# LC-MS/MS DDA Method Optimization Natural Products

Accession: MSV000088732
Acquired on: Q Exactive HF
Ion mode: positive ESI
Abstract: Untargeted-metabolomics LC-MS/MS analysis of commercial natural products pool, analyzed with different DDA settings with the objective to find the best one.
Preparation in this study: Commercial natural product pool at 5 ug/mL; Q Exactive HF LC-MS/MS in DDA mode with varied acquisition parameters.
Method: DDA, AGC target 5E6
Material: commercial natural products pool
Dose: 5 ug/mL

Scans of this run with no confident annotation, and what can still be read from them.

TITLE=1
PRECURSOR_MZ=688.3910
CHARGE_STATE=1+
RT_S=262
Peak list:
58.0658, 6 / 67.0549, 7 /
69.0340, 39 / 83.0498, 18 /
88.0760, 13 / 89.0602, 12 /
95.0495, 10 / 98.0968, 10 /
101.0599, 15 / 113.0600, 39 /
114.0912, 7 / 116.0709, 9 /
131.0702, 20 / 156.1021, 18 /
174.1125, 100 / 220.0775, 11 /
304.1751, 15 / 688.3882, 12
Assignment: Peaks explained: 174.1125 C8H16NO3+, 131.0702 C6H11O3+, 113.0600 C6H9O2+, 69.0340 C4H5O+. Ion C34H58NO13+, likely [M+H]+ of C34H57NO13; structure open. Likely class: Organooxygen compounds. Confidence 0.73.

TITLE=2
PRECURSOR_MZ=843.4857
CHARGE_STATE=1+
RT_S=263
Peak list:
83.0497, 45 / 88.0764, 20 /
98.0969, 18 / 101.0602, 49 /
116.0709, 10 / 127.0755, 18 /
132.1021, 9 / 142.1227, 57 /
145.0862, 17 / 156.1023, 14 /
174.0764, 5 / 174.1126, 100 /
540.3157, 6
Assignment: Fragment formulas: 174.1126 C8H16NO3+, 142.1227 C8H16NO+, 101.0602 C5H9O2+, 98.0969 C6H12N+, 88.0764 C4H10NO+, 83.0497 C5H7O+. Ion C42H71N2O15+, likely [M+H]+ of C42H70N2O15; structure open. Confidence 0.72.

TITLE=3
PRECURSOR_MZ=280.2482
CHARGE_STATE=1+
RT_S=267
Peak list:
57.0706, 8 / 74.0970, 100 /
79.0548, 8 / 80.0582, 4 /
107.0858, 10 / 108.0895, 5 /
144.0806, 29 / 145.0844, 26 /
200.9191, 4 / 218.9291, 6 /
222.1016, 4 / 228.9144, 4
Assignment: By mass alone: 79.0548 C6H7+, 74.0970 C4H12N+.

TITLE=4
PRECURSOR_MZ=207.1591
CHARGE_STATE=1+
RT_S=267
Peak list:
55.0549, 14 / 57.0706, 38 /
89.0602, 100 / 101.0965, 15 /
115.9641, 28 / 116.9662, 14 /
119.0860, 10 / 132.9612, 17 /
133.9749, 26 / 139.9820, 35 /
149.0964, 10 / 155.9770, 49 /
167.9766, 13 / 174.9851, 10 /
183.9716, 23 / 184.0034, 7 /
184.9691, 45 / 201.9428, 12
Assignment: The ion is C10H23O4+. This scan alone may not settle the call.

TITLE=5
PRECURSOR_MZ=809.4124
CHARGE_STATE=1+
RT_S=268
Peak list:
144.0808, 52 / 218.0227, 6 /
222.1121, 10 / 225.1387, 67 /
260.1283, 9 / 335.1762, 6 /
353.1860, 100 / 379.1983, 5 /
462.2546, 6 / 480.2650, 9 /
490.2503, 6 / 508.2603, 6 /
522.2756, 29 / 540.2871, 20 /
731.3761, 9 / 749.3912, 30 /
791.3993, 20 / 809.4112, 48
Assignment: Fragments: 749.3912 C44H53N4O7+, 353.1860 C21H25N2O3+, 225.1387 C15H17N2+, 144.0808 C10H10N+. Tentatively C=CC1(O)CC2CN(CCc3c([nH]c4ccccc34)C(C(=O)OC)(c3cc4c(cc3OC)N(C)C3C(O)(C(=O)OC)C(OC(C)=O)C5(CC)C=CCN6CCC43C65)C2)C1 or a related isomer (C46H56N4O9, [M+H]+). Confidence 0.52.
Possible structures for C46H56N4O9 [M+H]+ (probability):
Leurosine, CCC12CN3CCc4c([nH]c5ccccc45)C(C(=O)OC)(c4cc5c(cc4OC)N(C)C4C(O)(C(=O)OC)C(OC(C)=O)C6(CC)C=CCN7CCC54C76)CC(C3)C1O2 0.19
C=CC1(O)CC2CN(CCc3c([nH]c4ccccc34)C(C(=O)OC)(c3cc4c(cc3OC)N(C)C3C(O)(C(=O)OC)C(OC(C)=O)C5(CC)C=CCN6CCC43C65)C2)C1 0.05
CCC1(O)CC2CC(C(=O)OC)(c3cc4c(cc3OC)N(C)C3C(O)(C(=O)OC)C(OC(C)=O)C5(CC)C=CCN6CCC43C65)n3c4c(c5ccccc53)CCN(C1)C42 0.04
Catharanthamine, CCC12CC3CN(CCc4c([nH]c5ccccc45)C(C(=O)OC)(c4cc5c(cc4OC)N(C)C4C(O)(C(=O)OC)C(OC(C)=O)C6(CC)C=CCN7CCC54C76)C3O1)C2 0.03
other 0.69

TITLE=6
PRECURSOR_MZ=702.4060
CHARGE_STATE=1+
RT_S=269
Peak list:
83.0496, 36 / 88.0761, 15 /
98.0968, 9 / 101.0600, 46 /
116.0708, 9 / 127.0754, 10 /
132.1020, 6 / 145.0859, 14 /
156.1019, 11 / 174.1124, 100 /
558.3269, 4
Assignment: Peaks explained: 174.1124 C8H16NO3+, 156.1019 C8H14NO2+, 145.0859 C7H13O3+, 101.0600 C5H9O2+, 88.0761 C4H10NO+, 83.0496 C5H7O+. [M+H]+ of C35H59NO13, probably Turimycin, COC1C(O)CC(=O)OC(C)CC=CC=CC(O)C(C)CC(CC=O)C1OC1OC(C)C(OC2CC(C)(O)C(O)C(C)O2)C(N(C)C)C1O. Likely class: Organooxygen compounds. Confidence 0.78.
Possible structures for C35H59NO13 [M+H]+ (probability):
Turimycin, COC1C(O)CC(=O)OC(C)CC=CC=CC(O)C(C)CC(CC=O)C1OC1OC(C)C(OC2CC(C)(O)C(O)C(C)O2)C(N(C)C)C1O 0.78
other 0.22

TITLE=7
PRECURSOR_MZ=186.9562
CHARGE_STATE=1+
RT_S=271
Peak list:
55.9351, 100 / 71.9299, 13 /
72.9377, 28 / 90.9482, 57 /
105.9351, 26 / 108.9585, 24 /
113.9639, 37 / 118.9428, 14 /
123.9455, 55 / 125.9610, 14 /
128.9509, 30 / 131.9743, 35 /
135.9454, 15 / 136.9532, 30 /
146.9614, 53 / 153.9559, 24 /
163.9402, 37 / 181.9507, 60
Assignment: Reads as inorganic or metal-containing ion. Confidence 0.80.

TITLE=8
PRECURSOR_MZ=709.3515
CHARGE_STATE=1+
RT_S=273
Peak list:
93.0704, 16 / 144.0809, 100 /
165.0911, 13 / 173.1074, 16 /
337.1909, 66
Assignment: By mass alone: 173.1074 C11H13N2+, 144.0809 C10H10N+, 93.0704 C7H9+.

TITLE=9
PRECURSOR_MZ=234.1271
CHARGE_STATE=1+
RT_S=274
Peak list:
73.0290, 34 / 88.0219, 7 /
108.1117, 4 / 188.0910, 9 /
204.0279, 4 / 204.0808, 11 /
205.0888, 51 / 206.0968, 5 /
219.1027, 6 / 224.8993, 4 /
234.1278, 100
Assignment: Ranked ion formulas (unconfirmed): C9H20N3O2S+ (58% of fragment height). Neutral losses: C2H4 to 206.0968. By mass alone: 73.0290 C3H5O2+.

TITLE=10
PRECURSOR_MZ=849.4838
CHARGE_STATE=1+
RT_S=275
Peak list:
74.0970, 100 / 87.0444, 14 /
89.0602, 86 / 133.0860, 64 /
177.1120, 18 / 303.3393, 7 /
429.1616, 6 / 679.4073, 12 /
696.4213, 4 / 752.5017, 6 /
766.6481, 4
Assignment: By mass alone: 133.0860 C6H13O3+, 89.0602 C4H9O2+, 87.0444 C4H7O2+, 74.0970 C4H12N+.

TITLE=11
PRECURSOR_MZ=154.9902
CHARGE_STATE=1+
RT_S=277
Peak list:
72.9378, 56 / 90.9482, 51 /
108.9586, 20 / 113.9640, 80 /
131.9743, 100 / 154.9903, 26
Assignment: Reads as inorganic or metal-containing ion. Confidence 0.80.

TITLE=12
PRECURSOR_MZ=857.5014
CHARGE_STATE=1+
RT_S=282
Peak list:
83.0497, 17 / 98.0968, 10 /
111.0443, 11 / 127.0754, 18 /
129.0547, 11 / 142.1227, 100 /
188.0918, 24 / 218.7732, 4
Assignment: Peaks explained: 188.0918 C8H14NO4+, 142.1227 C8H16NO+. Tentative composition C43H73N2O15+. Likely class: Organooxygen compounds. Confidence 0.74.

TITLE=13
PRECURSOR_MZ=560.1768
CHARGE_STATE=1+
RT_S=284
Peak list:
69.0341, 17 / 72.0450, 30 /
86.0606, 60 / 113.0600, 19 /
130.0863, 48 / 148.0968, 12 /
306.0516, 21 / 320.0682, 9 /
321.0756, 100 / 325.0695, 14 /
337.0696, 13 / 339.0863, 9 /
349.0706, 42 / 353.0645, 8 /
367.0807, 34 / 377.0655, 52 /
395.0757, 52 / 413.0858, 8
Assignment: Main product ions: 395.0757 C21H15O8+, 321.0756 C19H13O5+, 86.0606 C4H8NO+. Tentatively COc1cccc2c1C(=O)c1c(O)c3c(c(O)c1C2=O)CC(O)(C(=O)C(O)O)CC3OC1CC(N)C(O)C(C)O1 or a related isomer (C27H29NO12, [M+H]+). Likely class: Anthracyclines. Confidence 0.52.
Possible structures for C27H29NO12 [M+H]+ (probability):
COc1cccc2c1C(=O)c1c(O)c3c(c(O)c1C2=O)CC(O)(C(=O)C(O)O)CC3OC1CC(N)C(O)C(C)O1 0.23
COc1cccc2c1C(=O)c1c(O)c3c(c(O)c1C2=O)CC(O)(C(=O)CO)CC3(O)OC1CC(N)C(O)C(C)O1 0.04
other 0.73

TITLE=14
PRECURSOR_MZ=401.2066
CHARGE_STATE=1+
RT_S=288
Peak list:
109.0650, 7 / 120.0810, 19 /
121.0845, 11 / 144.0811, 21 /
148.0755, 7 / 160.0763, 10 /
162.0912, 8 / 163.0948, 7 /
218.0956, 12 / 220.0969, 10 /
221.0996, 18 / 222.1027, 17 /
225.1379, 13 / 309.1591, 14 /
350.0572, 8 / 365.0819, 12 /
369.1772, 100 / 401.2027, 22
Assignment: The ion is C22H29N2O5+. This scan alone may not settle the call.

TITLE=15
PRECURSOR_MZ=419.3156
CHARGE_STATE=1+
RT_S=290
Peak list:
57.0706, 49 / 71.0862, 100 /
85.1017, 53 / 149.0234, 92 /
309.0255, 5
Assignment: Fragments: 149.0234 C8H5O3+, 85.1017 C6H13+, 71.0862 C5H11+. Ion C26H43O4+, likely [M+H]+ of C26H42O4; structure open. Likely class: Benzene and substituted derivatives. Confidence 0.97.
Possible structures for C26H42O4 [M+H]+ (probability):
Diisononyl phthalate, CC(C)CCCCCCOC(=O)c1ccccc1C(=O)OCCCCCCC(C)C 0.30
Bis(3,5,5-trimethylhexyl) phthalate, CC(CCOC(=O)c1ccccc1C(=O)OCCC(C)CC(C)(C)C)CC(C)(C)C 0.05
bis(2,4-dimethylheptyl) benzene-1,2-dicarboxylate, CCCC(C)CC(C)COC(=O)c1ccccc1C(=O)OCC(C)CC(C)CCC 0.03
other 0.62

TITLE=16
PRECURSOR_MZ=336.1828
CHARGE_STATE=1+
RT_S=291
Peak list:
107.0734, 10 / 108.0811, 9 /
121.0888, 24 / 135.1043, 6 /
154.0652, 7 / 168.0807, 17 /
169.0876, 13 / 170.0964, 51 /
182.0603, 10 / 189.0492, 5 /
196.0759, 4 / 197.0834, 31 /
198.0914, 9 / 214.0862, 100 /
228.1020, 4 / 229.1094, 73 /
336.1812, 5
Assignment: By mass alone: 170.0964 C12H12N+, 108.0811 C7H10N+.

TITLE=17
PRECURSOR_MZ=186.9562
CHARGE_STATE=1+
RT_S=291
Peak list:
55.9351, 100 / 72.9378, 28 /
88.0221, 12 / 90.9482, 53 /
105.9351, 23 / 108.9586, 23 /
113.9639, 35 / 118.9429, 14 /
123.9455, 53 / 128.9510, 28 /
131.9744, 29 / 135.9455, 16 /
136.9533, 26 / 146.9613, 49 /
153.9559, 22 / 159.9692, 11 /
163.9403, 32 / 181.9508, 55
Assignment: Reads as inorganic or metal-containing ion. Confidence 0.80.

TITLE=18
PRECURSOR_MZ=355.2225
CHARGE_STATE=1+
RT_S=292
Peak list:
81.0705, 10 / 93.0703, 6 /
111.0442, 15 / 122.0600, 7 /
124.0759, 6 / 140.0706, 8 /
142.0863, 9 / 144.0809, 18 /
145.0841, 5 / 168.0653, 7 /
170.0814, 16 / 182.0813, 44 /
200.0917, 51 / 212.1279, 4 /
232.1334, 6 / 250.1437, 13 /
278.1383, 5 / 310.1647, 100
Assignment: Ranked ion formulas (unconfirmed): C18H31N2O5+ (91% of fragment height). The first would be C18H30N2O5 as [M+H]+. Under C18H31N2O5+: assigned ions: 310.1647 C16H24NO5+, 200.0917 C9H14NO4+, 182.0813 C9H12NO3+, 144.0809 C10H10N+. Neutral losses: C2H7N to 310.1647.

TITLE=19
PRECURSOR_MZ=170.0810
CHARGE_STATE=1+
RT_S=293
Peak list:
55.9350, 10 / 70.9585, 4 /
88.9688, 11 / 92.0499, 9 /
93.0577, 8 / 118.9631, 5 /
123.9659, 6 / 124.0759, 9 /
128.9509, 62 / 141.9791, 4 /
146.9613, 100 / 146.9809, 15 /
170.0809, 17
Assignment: The ion is C8H12NO3+. This scan alone may not settle the call. Much of the strong signal is not assigned to this ion.

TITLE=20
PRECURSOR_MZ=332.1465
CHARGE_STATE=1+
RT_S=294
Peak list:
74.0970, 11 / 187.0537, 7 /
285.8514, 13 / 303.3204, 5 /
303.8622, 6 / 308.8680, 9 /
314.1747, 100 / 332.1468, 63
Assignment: The ion is C16H23NNaO5+. This ion alone may not settle the call. Much of the strong signal is not assigned to this ion.

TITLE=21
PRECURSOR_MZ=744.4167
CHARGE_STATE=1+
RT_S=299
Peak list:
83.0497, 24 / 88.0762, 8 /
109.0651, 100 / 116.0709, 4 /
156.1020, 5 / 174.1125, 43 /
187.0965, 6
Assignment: Peaks explained: 187.0965 C9H15O4+, 174.1125 C8H16NO3+, 156.1020 C8H14NO2+, 109.0651 C7H9O+, 88.0762 C4H10NO+, 83.0497 C5H7O+. [M+H]+ of C37H61NO14; best candidate, uncertain: Leucomycin A9, COC1C(O)CC(=O)OC(C)CC=CC=CC(O)C(C)CC(CC=O)C1OC1OC(C)C(OC2CC(C)(O)C(OC(C)=O)C(C)O2)C(N(C)C)C1O. Likely class: Organooxygen compounds. Confidence 0.69.
Possible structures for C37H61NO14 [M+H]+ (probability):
Leucomycin A9, COC1C(O)CC(=O)OC(C)CC=CC=CC(O)C(C)CC(CC=O)C1OC1OC(C)C(OC2CC(C)(O)C(OC(C)=O)C(C)O2)C(N(C)C)C1O 0.69
COC1C(OC(C)=O)CC(=O)OC(C)CC=CC=CC(O)C(C)CC(CC=O)C1OC1OC(C)C(OC2CC(C)(O)C(O)C(C)O2)C(N(C)C)C1O 0.04
other 0.27

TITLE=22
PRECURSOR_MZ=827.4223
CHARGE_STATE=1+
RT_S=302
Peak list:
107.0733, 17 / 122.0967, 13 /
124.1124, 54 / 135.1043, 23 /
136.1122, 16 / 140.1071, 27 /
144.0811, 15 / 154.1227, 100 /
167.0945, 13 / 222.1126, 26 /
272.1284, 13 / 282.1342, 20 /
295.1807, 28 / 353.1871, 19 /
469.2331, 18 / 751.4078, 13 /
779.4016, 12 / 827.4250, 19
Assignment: Fragment formulas: 295.1807 C19H23N2O+, 154.1227 C9H16NO+, 140.1071 C8H14NO+, 124.1124 C8H14N+. Ion C46H59N4O10+, likely [M+H]+ of C46H58N4O10; structure open. Confidence 0.86.
Possible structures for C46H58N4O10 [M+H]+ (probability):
CCC1(O)CC2CN(CCc3c([nH]c4ccccc34)C(C(=O)OC)(c3cc4c(cc3OC)N(C)C3C(O)(C(=O)OC)C(OC(C)=O)C5(CC)C=CC[N+]6([O-])CCC43C56)C2)C1 0.10
CCC1(O)CC2CC(C(=O)OC)(c3cc4c(cc3OC)N(C)C3C(O)(C(=O)OC)C(OC(C)=O)C5(CC)C=CCN6CCC43C65)c3[nH]c4ccccc4c3CC[N+]([O-])(C2)C1 0.07
CCC1(O)CC2CN(CCc3c([nH]c4ccccc34)C(C(=O)OC)(c3cc4c(cc3OC)N(C)C3C(O)(C(=O)OC)C(OC(=O)CO)C5(CC)C=CCN6CCC43C65)C2)C1 0.07
other 0.76

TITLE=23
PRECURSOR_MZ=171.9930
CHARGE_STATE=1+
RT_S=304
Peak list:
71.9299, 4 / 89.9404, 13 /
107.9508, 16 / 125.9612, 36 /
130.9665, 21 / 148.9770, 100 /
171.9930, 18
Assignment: Reads as inorganic or metal-containing ion. Confidence 0.80.

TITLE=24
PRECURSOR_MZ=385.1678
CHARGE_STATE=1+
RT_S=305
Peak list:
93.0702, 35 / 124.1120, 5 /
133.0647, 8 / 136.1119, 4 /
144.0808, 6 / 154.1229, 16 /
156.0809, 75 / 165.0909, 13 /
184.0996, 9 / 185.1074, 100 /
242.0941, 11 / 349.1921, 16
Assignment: Main product ions: 185.1074 C12H13N2+, 156.0809 C11H10N+, 93.0702 C7H9+. Tentative composition C22H26ClN2O2+. Confidence 0.50.

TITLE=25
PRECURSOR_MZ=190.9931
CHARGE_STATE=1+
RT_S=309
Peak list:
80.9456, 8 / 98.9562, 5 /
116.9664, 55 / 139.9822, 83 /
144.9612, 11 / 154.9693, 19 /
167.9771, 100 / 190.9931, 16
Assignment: Reads as inorganic or metal-containing ion. Confidence 0.80.
